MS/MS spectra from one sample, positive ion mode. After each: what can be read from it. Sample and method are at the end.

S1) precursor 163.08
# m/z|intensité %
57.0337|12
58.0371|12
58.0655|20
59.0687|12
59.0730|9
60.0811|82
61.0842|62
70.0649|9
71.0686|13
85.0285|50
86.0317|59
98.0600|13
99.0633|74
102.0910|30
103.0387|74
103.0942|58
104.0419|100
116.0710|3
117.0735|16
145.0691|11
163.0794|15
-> Ion formula probably C6H12NO4+. What was isolated is the M+1 isotope of that ion. RT = 11.0 min

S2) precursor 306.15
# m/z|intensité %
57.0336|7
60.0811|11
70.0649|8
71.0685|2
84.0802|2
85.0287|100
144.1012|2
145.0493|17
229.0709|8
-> Small ions: 85.0287 C4H5O2+, 70.0649 C4H8N+, 60.0811 C3H10N+, 57.0336 C3H5O+. Often a marker: 85.0287 (the acylcarnitine marker); isomers are possible. Formula: undetermined. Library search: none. RT = 11.0 min

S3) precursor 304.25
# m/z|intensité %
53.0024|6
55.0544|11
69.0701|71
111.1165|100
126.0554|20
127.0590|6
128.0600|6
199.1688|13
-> Small ions: 111.1165 C8H15+, 69.0701 C5H9+, 55.0544 C4H7+. Formula: undetermined. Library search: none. RT = 11.0 min

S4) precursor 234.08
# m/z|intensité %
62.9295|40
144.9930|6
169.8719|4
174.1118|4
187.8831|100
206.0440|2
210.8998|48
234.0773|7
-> Reads as inorganic or metal-containing ion. RT = 11.0 min

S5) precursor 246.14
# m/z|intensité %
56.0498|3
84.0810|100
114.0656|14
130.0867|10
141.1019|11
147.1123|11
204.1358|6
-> Small ions: 147.1123 C6H15N2O2+. Formula: undetermined. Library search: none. RT = 11.0 min

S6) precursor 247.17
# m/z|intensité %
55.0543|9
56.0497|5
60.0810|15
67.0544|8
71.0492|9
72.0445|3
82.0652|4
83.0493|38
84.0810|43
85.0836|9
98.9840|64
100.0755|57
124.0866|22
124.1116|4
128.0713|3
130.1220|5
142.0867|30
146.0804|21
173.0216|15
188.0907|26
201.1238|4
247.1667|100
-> Small ions: 84.0810 C5H10N+, 83.0493 C5H7O+, 82.0652 C5H8N+, 71.0492 C4H7O+, 67.0544 C5H7+, 60.0810 C3H10N+, 56.0497 C3H6N+, 55.0543 C4H7+. Often a marker: 84.0810 (lysine or pipecolate immonium); isomers are possible. Formula: undetermined. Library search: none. RT = 11.0 min

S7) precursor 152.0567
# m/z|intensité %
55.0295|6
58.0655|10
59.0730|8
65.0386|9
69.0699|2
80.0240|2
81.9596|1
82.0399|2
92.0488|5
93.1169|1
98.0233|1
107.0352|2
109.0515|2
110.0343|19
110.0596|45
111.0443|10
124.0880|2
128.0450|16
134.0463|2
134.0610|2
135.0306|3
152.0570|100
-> Small ions: 135.0306 C5H3N4O+, 111.0443 C6H7O2+, 110.0596 C6H8NO+, 110.0343 C4H4N3O+, 58.0655 C3H8N+, 55.0295 C2H3N2+. Formula: undetermined. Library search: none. RT = 11.0 min

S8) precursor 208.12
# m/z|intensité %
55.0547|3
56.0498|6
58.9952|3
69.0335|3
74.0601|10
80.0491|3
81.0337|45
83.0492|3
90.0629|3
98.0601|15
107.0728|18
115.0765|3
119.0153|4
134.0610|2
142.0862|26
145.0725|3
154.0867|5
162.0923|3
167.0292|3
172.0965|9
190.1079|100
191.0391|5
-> Small ions: 142.0862 C7H12NO2+, 74.0601 C3H8NO+, 56.0498 C3H6N+. Formula: undetermined. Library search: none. RT = 11.0 min

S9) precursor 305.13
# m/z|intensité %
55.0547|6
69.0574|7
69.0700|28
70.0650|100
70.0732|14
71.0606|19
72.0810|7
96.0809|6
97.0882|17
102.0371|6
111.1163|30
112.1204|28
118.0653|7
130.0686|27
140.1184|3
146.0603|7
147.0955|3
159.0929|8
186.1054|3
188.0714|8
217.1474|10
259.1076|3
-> Small ions: 118.0653 C8H8N+, 111.1163 C8H15+, 96.0809 C6H10N+, 72.0810 C4H10N+, 71.0606 C3H7N2+, 70.0650 C4H8N+, 69.0700 C5H9+, 55.0547 C4H7+. Often a marker: 70.0650 (proline immonium); isomers are possible. Formula: undetermined. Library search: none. RT = 11.0 min

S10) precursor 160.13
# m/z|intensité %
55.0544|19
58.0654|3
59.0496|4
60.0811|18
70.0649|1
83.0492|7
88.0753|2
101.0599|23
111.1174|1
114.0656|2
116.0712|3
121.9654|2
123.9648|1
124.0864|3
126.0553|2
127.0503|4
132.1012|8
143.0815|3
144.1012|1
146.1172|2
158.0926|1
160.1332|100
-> Small ions: 88.0753 C4H10NO+. Formula: undetermined. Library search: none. RT = 11.0 min

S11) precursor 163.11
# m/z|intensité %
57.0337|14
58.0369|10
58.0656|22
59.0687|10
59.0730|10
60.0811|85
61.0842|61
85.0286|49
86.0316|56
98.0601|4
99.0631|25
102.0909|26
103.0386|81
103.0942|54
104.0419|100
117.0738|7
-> Small ions: 60.0811 C3H10N+, 58.0656 C3H8N+, 57.0337 C3H5O+. Formula: undetermined. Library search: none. RT = 11.0 min

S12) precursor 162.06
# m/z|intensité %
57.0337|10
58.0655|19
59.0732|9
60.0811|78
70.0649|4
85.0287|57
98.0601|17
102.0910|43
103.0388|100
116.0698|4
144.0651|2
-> Small ions: 98.0601 C5H8NO+, 85.0287 C4H5O2+, 60.0811 C3H10N+, 58.0655 C3H8N+, 57.0337 C3H5O+. Often a marker: 85.0287 (the acylcarnitine marker); isomers are possible. Formula: undetermined. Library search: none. RT = 11.0 min

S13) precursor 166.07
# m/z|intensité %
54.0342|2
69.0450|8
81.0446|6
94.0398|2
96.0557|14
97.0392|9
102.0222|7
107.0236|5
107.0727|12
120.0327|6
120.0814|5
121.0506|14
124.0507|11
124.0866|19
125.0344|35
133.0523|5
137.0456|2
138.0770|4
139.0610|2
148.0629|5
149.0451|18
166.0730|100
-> Small ions: 139.0610 C5H7N4O+, 138.0770 C5H8N5+, 107.0236 C5H3N2O+, 97.0392 C4H5N2O+, 96.0557 C4H6N3+, 69.0450 C3H5N2+. Formula: undetermined. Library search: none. RT = 11.0 min

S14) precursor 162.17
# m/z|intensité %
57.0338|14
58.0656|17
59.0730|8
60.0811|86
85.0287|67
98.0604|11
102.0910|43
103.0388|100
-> Formula: undetermined. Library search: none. RT = 11.0 min

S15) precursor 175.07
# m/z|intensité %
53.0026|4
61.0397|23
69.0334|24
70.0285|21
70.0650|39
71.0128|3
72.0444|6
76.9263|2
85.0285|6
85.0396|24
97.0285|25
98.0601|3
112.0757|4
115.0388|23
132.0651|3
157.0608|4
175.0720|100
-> Small ions: 157.0608 C6H9N2O3+, 132.0651 C5H10NO3+, 115.0388 C5H7O3+, 112.0757 C6H10NO+, 98.0601 C5H8NO+, 97.0285 C5H5O2+, 85.0396 C3H5N2O+, 85.0285 C4H5O2+, 72.0444 C3H6NO+, 71.0128 C3H3O2+, 70.0650 C4H8N+, 70.0285 C3H4NO+, 69.0334 C4H5O+. Often a marker: 70.0650 (proline immonium); isomers are possible. Formula: undetermined. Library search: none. RT = 11.0 min

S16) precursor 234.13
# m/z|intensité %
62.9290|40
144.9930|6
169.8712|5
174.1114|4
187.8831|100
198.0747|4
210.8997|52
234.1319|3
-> Reads as inorganic or metal-containing ion. RT = 11.0 min

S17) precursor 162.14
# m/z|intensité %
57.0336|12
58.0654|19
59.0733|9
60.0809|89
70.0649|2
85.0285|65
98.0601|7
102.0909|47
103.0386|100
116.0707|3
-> Ion formula probably C8H18NO2+. What was isolated is the M+2 isotope of that ion. RT = 11.0 min

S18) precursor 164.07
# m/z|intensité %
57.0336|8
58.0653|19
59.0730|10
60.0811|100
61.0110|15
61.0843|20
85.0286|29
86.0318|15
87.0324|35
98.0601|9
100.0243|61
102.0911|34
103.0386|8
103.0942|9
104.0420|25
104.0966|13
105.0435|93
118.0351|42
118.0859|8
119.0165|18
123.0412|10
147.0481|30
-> Small ions: 102.0911 C5H12NO+, 98.0601 C5H8NO+, 85.0286 C4H5O2+, 60.0811 C3H10N+, 58.0653 C3H8N+, 57.0336 C3H5O+. Often a marker: 85.0286 (the acylcarnitine marker); isomers are possible. Formula: undetermined. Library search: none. RT = 11.1 min

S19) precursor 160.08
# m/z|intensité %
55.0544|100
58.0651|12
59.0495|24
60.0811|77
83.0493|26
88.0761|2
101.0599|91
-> Small ions: 83.0493 C5H7O+, 60.0811 C3H10N+, 59.0495 C3H7O+, 58.0651 C3H8N+, 55.0544 C4H7+. Formula: undetermined. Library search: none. RT = 11.1 min

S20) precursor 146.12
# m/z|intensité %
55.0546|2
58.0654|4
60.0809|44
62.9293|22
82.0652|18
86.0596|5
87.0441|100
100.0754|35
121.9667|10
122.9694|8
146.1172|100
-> Formula: undetermined. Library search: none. RT = 11.1 min

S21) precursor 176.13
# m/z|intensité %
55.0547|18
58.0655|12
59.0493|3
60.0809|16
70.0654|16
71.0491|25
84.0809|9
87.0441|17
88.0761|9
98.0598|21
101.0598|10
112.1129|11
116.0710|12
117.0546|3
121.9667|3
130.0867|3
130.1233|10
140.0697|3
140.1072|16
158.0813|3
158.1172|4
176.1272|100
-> Small ions: 130.0867 C6H12NO2+, 117.0546 C5H9O3+, 116.0710 C5H10NO2+, 101.0598 C5H9O2+, 88.0761 C4H10NO+, 87.0441 C4H7O2+, 84.0809 C5H10N+, 71.0491 C4H7O+, 70.0654 C4H8N+, 60.0809 C3H10N+, 59.0493 C3H7O+, 58.0655 C3H8N+, 55.0547 C4H7+. Often a marker: 84.0809 (lysine or pipecolate immonium), 70.0654 (proline immonium); isomers are possible. Formula: undetermined. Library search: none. RT = 11.1 min

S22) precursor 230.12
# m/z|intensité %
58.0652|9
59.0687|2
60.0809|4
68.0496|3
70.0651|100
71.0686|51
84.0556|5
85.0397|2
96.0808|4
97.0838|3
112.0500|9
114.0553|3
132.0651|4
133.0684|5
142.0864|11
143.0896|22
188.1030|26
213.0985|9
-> Small ions: 142.0864 C7H12NO2+, 70.0651 C4H8N+, 58.0652 C3H8N+. Often a marker: 70.0651 (proline immonium); isomers are possible. Formula: undetermined. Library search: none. RT = 11.1 min

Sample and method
Organism: Homo sapiens
Acquired on: Q Exactive
Preparation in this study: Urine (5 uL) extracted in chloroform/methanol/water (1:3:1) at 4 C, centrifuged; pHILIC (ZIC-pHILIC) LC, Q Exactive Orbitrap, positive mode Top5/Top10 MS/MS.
Method: pHILIC, Q Exactive, positive mode MS/MS
Material: urine
Smoking: NonSmoker
Extract: chloroform/methanol/water (1:3:1)
Clinical group: resistant hypertension patients
Project: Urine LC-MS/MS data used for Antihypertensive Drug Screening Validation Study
